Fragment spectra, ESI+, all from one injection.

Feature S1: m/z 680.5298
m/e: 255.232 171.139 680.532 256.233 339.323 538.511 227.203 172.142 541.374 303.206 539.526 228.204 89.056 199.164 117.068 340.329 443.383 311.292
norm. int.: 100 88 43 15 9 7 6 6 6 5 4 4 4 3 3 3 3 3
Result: The ion is C36H74NO10+. This scan alone may not settle the call. RT = 7.2 min

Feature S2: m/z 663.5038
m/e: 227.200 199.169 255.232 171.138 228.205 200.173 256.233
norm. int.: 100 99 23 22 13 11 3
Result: Tentative composition C36H71O10+. This ion alone may not settle the call. RT = 7.1 min.
Peak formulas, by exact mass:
  171.138: C10H19O2+
  199.169: C12H23O2+
  227.200: C14H27O2+
  255.232: C16H31O2+

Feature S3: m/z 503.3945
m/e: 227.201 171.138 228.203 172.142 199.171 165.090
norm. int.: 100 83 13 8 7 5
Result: Tentatively CCCCCCCCCCCC(=O)OCCOCCOCCOCCOC(=O)CCCCCCC or a related isomer (C28H54O7, [M+H]+). RT = 7.1 min.
Peak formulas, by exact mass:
  165.090: C10H13O2+
  171.138: C10H19O2+
  227.201: C14H27O2+
Structure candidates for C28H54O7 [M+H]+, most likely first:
  CCCCCCCCCCCC(=O)OCCOCCOCCOCCOC(=O)CCCCCCC (0.67)
  not listed (0.33)

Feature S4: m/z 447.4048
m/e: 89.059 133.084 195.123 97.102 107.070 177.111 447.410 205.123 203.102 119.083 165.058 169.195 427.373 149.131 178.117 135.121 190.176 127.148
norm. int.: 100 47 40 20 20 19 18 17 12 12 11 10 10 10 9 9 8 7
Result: Ion C26H55O5+, likely [M+H]+ of C26H54O5; structure open. RT = 7.3 min.
Peak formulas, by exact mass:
  97.102: C7H13+
  107.070: C4H11O3+
  127.148: C9H19+
  149.131: C11H17+
  169.195: C12H25+
Structure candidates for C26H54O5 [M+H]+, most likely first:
  2-[2-[2-(2-octadecoxyethoxy)ethoxy]ethoxy]ethanol, CCCCCCCCCCCCCCCCCCOCCOCCOCCOCCO (0.38)
  2-[2-(2-methoxy-3-octadecoxypropoxy)ethoxy]ethanol, CCCCCCCCCCCCCCCCCCOCC(COCCOCCO)OC (0.04)
  1-[2-[2-[2-(2-octoxyethoxy)ethoxy]ethoxy]ethoxy]decane, CCCCCCCCCCOCCOCCOCCOCCOCCCCCCCC (0.04)
  1-[2-[2-[2-(2-hexoxyethoxy)ethoxy]ethoxy]ethoxy]dodecane, CCCCCCCCCCCCOCCOCCOCCOCCOCCCCCC (0.03)
  not listed (0.51)

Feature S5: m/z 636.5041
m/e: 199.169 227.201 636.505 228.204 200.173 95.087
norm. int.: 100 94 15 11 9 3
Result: Likely CCCCCCCCCCCC(=O)OCCOCCOCCOCCOCCOCCOC(=O)CCCCCCCCC or a close isomer (C34H66O9, [M+NH4]+). RT = 7.3 min.
Peak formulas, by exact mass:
  199.169: C12H23O2+
  227.201: C14H27O2+
  636.505: C34H70NO9+ (precursor)
Structure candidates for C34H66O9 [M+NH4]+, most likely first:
  CCCCCCCCCCCC(=O)OCCOCCOCCOCCOCCOCCOC(=O)CCCCCCCCC (0.73)
  not listed (0.27)

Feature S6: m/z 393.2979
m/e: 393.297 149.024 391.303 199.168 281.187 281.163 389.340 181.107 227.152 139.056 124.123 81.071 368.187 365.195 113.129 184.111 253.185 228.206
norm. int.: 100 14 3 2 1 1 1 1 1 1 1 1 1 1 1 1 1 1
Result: Tentative composition C22H42NaO4+. This scan alone may not settle the call. RT = 7.3 min

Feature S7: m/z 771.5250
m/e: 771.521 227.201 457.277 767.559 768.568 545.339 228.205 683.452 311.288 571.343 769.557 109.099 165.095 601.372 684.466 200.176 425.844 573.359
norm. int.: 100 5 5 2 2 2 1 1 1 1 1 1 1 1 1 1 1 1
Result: No annotation. RT = 7.4 min

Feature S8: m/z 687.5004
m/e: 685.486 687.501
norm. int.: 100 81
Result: Tentative composition C36H72NaO10+. This scan alone may not settle the call. RT = 7.1 min

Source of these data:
Organism: Homo sapiens
MS platform: maXis
Method: maXis QTOF LC-MS
Data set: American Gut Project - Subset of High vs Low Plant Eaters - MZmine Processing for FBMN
